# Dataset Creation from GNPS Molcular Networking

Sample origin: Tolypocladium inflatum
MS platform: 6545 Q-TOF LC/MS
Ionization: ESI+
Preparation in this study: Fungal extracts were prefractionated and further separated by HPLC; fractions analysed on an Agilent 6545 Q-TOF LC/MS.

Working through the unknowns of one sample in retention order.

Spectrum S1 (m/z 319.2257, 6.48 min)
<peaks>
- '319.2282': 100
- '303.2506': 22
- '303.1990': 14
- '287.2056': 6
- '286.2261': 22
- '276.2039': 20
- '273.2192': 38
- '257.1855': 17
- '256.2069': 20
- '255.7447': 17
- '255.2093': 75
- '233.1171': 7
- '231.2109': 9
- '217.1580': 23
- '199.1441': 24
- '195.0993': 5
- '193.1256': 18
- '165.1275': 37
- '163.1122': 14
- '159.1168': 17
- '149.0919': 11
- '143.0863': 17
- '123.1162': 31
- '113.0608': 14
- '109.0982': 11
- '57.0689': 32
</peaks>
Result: Likely formula C20H30O3 ([M+H]+, ion C20H31O3+). (p = 0.81).
Peak formulas, by exact mass: 57.0689 = C4H9+; 123.1162 = C9H15+; 143.0863 = C11H11+; 159.1168 = C12H15+; 163.1122 = C11H15O+; 165.1275 = C11H17O+; 217.1580 = C15H21O+; 231.2109 = C17H27+ (C3H4O3 lost); 233.1171 = C14H17O3+ (C6H14 lost); 255.2093 = C19H27+ (CH2O2 + H2O lost); 273.2192 = C19H29O+ (CH2O2 lost); 319.2282 = C20H31O3+ precursor

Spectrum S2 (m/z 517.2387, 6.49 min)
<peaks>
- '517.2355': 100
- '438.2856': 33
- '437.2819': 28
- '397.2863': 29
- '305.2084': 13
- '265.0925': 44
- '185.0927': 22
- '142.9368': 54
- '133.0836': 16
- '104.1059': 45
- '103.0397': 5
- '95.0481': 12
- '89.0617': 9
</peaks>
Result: Losses from the precursor: SO3 to 437.2819. Fragments with one fitting formula: 104.1059 C5H14NO+, 103.0397 C4H7O3+. Commonly read as 104.1059 (choline), though other structures fit.

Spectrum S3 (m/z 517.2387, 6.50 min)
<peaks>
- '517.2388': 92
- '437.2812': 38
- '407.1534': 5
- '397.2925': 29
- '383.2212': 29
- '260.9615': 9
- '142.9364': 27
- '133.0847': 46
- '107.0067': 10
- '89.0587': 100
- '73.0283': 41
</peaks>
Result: Losses from the precursor: SO3 to 437.2812. Fragments with one fitting formula: 89.0587 C4H9O2+, 73.0283 C3H5O2+. Commonly read as 89.0587 (polyethylene glycol unit), though other structures fit.

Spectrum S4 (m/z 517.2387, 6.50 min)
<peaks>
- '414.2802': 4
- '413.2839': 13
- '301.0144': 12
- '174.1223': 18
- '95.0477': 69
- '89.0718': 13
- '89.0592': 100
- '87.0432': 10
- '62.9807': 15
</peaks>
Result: Fragments with one fitting formula: 89.0718 C3H9N2O+, 89.0592 C4H9O2+, 87.0432 C4H7O2+. Commonly read as 89.0592 (polyethylene glycol unit), though other structures fit.

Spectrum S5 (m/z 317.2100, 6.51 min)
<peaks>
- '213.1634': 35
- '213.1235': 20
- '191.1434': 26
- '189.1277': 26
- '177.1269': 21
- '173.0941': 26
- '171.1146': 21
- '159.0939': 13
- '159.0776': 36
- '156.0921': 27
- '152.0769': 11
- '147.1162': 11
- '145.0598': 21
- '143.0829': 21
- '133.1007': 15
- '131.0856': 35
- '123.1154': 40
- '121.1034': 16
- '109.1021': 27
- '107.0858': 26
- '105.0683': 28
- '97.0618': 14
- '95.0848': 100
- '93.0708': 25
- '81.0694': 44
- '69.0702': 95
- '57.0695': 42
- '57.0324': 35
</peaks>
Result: Likely formula C20H28O3 ([M+H]+, ion C20H29O3+). (p = 0.86).
Peak formulas, by exact mass: 57.0695 = C4H9+; 69.0702 = C5H9+; 81.0694 = C6H9+; 93.0708 = C7H9+; 95.0848 = C7H11+; 107.0858 = C8H11+; 131.0856 = C10H11+; 133.1007 = C10H13+; 147.1162 = C11H15+; 177.1269 = C12H17O+; 189.1277 = C13H17O+; 191.1434 = C13H19O+; 213.1634 = C16H21+
Chance of each structure for C20H28O3 [M+H]+: hydroxyretinoate, CC(C=CC1=C(C)C(O)CCC1(C)C)=CC=CC(C)=CC(=O)O (0.31); not listed (0.69)

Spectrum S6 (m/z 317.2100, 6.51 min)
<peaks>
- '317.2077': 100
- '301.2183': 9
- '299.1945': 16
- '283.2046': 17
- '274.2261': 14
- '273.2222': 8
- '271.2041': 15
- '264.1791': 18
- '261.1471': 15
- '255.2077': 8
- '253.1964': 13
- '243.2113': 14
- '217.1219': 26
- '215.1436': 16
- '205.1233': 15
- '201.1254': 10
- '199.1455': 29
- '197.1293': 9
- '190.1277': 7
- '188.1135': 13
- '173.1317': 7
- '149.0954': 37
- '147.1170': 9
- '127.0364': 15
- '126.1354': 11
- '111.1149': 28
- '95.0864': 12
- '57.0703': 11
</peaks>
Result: Losses from the precursor: CH2O2 to 271.2041, C4H8 to 261.1471. Fragments with one fitting formula: 173.1317 C13H17+, 147.1170 C11H15+, 95.0864 C7H11+, 57.0703 C4H9+.

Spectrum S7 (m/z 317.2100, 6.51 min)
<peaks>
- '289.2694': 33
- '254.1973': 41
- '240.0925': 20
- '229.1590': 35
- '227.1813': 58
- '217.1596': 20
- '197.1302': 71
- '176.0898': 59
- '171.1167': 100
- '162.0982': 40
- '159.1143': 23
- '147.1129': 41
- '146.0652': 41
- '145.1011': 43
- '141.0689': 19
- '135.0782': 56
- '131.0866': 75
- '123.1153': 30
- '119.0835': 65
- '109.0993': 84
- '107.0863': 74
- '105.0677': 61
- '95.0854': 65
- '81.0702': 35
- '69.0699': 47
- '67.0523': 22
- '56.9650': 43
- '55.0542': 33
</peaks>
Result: Composition C20H29O3+; not identified further. Some main peaks are unassigned, so the spectrum may be mixed.

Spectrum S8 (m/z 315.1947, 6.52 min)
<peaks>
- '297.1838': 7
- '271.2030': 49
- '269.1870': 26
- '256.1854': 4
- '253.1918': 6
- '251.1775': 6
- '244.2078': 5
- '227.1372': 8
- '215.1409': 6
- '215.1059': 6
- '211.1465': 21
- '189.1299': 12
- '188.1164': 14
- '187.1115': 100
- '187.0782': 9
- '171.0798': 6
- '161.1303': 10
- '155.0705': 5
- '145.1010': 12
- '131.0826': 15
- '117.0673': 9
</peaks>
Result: Tentatively CC(C)c1ccc2c(c1)C(=O)CC1C(C)(C(=O)O)CCCC21C or a related isomer (C20H26O3, [M+H]+). (p = 0.57).
Peak formulas, by exact mass: 145.1010 = C11H13+; 155.0705 = C8H11O3+; 171.0798 = C12H11O+; 187.1115 = C13H15O+; 211.1465 = C16H19+; 215.1059 = C14H15O2+; 251.1775 = C19H23+ (CH2O2 + H2O lost); 297.1838 = C20H25O2+ (H2O lost)
Chance of each structure for C20H26O3 [M+H]+: CC(C)c1ccc2c(c1)C(=O)CC1C(C)(C(=O)O)CCCC21C (0.43); not listed (0.57)

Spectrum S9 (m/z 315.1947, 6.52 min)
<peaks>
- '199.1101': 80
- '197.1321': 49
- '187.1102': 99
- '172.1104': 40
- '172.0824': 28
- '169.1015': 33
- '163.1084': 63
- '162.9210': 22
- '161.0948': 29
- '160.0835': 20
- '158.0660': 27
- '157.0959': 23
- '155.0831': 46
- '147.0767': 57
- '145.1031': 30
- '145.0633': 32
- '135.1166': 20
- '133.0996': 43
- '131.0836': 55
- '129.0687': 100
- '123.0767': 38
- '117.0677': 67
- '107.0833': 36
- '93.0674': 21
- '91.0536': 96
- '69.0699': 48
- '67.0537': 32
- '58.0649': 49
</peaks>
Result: Tentatively CC(C)c1ccc2c(c1)C(=O)CC1C(C)(C(=O)O)CCCC21C or a related isomer (C20H26O3, [M+H]+). Some main peaks are unassigned, so the spectrum may be mixed.

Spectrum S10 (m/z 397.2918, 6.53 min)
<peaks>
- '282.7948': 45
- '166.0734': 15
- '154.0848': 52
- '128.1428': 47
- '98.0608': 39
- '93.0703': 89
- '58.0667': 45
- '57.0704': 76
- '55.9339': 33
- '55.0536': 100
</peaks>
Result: Fragments with one fitting formula: 128.1428 C8H18N+, 98.0608 C5H8NO+, 93.0703 C7H9+, 57.0704 C4H9+, 55.0536 C4H7+.

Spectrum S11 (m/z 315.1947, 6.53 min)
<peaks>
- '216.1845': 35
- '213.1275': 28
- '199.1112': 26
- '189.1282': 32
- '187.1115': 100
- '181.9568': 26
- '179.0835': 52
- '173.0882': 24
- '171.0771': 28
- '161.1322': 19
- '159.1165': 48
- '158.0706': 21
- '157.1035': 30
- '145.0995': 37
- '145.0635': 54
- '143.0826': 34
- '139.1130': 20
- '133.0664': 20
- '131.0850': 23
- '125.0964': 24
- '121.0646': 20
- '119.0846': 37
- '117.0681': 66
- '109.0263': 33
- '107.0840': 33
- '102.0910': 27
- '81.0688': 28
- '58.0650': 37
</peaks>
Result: Tentatively CC(C)c1ccc2c(c1)C(=O)CC1C(C)(C(=O)O)CCCC21C or a related isomer (C20H26O3, [M+H]+). Some main peaks are unassigned, so the spectrum may be mixed.

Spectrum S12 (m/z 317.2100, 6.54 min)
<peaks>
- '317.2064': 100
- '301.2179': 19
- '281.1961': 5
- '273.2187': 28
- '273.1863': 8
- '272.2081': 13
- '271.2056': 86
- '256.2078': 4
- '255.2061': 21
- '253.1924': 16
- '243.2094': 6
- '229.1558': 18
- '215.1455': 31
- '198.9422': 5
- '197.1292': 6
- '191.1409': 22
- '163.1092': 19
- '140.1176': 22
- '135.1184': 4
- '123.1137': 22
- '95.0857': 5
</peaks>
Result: Losses from the precursor: CH2O2 to 271.2056. Fragments with one fitting formula: 140.1176 C7H14N3+, 95.0857 C7H11+.

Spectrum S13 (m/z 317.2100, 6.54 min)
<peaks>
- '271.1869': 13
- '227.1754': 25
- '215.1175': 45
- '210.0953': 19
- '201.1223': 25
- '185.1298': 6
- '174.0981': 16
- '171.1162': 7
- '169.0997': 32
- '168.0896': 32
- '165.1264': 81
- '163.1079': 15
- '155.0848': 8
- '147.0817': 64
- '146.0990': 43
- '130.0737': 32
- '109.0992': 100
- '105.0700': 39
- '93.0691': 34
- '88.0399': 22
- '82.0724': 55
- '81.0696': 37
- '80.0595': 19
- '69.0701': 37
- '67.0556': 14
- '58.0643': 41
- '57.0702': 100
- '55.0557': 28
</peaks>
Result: Ion formula probably C20H29O3+. Some main peaks are unassigned, so the spectrum may be mixed.

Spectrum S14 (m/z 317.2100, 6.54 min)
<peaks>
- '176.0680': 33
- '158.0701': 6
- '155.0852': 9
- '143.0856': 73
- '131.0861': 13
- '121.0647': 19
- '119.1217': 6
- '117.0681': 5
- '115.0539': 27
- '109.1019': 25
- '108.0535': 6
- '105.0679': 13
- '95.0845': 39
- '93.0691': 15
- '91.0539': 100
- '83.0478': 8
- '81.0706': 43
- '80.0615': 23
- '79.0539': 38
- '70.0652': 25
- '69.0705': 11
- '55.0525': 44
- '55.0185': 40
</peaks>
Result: Fragments with one fitting formula: 155.0852 C12H11+, 143.0856 C11H11+, 131.0861 C10H11+, 115.0539 C9H7+, 109.1019 C8H13+, 95.0845 C7H11+, 93.0691 C7H9+, 91.0539 C7H7+, 81.0706 C6H9+, 79.0539 C6H7+, 70.0652 C4H8N+, 69.0705 C5H9+, 55.0185 C3H3O+. Commonly read as 91.0539 (benzyl or tropylium), 70.0652 (proline immonium), though other structures fit.

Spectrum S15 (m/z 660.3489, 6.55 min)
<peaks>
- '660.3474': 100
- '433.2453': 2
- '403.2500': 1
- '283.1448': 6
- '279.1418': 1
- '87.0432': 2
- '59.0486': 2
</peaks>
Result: Fragments with one fitting formula: 87.0432 C4H7O2+, 59.0486 C3H7O+.

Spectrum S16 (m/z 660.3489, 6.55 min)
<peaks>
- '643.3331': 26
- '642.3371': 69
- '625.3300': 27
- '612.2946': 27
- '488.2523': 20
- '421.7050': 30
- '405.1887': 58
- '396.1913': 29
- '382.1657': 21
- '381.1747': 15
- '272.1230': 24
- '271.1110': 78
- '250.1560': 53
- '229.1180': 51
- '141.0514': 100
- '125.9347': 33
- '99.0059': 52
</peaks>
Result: Losses from the precursor: H2O to 642.3371. Formula candidates: C34H50N3O10+, score 0.22.

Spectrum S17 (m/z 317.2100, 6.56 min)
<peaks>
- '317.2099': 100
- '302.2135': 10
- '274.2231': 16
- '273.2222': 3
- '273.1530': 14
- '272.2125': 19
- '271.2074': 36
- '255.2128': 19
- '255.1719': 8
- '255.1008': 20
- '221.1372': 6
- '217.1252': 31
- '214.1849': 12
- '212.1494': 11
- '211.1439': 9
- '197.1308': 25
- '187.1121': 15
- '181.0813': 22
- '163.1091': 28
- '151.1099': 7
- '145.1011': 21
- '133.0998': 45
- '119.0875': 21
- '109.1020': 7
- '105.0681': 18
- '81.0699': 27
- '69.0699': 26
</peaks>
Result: Composition C20H29O3+; not identified further. A better scan would help confirm this.

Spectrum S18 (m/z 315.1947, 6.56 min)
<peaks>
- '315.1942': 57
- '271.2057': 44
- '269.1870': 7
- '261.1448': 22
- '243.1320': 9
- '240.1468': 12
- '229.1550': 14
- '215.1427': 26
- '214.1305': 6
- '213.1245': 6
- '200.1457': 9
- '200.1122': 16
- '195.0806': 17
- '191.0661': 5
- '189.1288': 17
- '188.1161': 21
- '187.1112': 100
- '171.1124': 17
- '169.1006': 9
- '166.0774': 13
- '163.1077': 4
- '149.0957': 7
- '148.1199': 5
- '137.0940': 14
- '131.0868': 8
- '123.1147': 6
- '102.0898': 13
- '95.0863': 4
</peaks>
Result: Likely formula C20H26O3 ([M+H]+, ion C20H27O3+). (p = 0.87).
Peak formulas, by exact mass: 95.0863 = C7H11+; 149.0957 = C10H13O+; 166.0774 = C13H10+•; 169.1006 = C13H13+; 187.1112 = C13H15O+; 215.1427 = C15H19O+; 271.2057 = C19H27O+ (CO2 lost); 315.1942 = C20H27O3+ precursor
Chance of each structure for C20H26O3 [M+H]+: CC(C)c1ccc2c(c1)C(=O)CC1C(C)(C(=O)O)CCCC21C (0.21); not listed (0.79)

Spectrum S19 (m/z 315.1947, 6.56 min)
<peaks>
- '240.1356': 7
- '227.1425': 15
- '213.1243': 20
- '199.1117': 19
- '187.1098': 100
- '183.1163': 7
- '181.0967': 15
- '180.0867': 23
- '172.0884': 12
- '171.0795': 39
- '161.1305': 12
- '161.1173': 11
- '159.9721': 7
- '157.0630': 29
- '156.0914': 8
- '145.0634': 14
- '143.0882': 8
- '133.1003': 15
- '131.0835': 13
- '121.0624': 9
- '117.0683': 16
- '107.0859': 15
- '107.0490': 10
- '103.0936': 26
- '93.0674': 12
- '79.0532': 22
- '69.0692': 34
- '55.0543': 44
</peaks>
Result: Composition C20H27O3+; not identified further. Some main peaks are unassigned, so the spectrum may be mixed.
